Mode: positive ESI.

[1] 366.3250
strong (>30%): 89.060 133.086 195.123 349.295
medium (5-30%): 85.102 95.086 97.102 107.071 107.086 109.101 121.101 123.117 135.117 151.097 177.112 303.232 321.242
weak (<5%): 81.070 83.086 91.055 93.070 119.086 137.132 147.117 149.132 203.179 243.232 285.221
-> Small ions: 135.117 C10H15+, 123.117 C9H15+, 121.101 C9H13+, 89.060 C4H9O2+, 85.102 C6H13+. Commonly read as 89.060 (polyethylene glycol unit), though other structures fit. Elutes at 6.9 min.

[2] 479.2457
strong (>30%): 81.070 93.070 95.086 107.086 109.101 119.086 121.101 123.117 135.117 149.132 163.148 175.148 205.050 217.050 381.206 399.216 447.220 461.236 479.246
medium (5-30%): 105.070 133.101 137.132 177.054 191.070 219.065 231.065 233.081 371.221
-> Losses from the precursor: H2O to 461.236, CH4O to 447.220. Main product ions: 399.216 C24H31O5+, 381.206 C24H29O4+. Best ion formula, uncertain: C26H39O6S+. Confidence 0.57. Elutes at 6.9 min.

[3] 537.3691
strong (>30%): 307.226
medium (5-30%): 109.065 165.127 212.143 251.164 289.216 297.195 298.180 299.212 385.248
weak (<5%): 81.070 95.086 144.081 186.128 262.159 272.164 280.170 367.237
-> Ranked ion formulas (unconfirmed): C33H49N2O4+ 0.26. Elutes at 6.9 min.

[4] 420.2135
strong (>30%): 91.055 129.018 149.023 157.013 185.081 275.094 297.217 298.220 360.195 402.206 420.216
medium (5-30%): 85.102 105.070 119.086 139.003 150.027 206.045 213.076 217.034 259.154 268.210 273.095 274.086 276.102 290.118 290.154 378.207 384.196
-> Small ions: 119.086 C9H11+, 105.070 C8H9+, 91.055 C7H7+, 85.102 C6H13+. Commonly read as 91.055 (benzyl or tropylium), though other structures fit. Elutes at 6.9 min.

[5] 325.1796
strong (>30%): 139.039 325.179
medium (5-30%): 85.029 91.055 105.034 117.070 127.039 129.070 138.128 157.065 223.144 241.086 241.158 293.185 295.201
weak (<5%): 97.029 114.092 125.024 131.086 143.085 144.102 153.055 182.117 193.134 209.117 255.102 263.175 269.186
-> Peaks explained: 241.086 C15H13O3+, 157.065 C11H9O+, 139.039 C7H7O3+. Best ion formula, uncertain: C21H25O3+. Confidence 0.61. Elutes at 7.0 min.

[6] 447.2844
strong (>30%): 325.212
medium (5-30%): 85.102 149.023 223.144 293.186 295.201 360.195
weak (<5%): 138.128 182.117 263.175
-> Fragment formulas: 325.212 C17H29N2O4+, 295.201 C16H27N2O3+, 293.186 C16H25N2O3+, 223.144 C12H19N2O2+, 149.023 C8H5O3+, 85.102 C6H13+. Best ion formula, uncertain: C25H39N2O5+. Confidence 0.79. Elutes at 7.0 min.

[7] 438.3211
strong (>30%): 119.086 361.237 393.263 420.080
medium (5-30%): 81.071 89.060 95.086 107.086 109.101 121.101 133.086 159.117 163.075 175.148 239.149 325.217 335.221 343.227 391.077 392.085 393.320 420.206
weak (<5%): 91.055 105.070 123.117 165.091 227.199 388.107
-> Losses from the precursor: C2H7N to 393.263. Fragments: 393.263 C23H37O5+, 361.237 C22H33O4+, 335.221 C20H31O4+, 119.086 C9H11+. Best ion formula, uncertain: C25H44NO5+. Confidence 0.59. Elutes at 6.9 min.
Structure candidates for C25H40O5 [M+NH4]+, most likely first: Aplysinoplide C, CC(=CCCC(=CCC1OC(=O)C=C1CO)CO)CCC1C(C)(C)CCCC1(C)O (10%); not listed (90%)

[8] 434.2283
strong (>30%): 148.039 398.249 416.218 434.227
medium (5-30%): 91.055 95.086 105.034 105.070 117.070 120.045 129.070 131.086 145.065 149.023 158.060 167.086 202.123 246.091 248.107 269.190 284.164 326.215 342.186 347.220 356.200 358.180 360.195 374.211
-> Losses from the precursor: H2O to 416.218. Small ions: 131.086 C10H11+, 129.070 C10H9+, 117.070 C9H9+, 105.070 C8H9+, 91.055 C7H7+. Commonly read as 91.055 (benzyl or tropylium), though other structures fit. Elutes at 6.9 min.

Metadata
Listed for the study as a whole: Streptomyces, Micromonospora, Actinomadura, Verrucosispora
Instrument: Q Exactive
Extract: ethyl acetate
Medium: medium A1
Time: 7 days
Material: bacterial culture crude extract
Strain: PTE-025
Method: Q Exactive, C18, positive mode
Data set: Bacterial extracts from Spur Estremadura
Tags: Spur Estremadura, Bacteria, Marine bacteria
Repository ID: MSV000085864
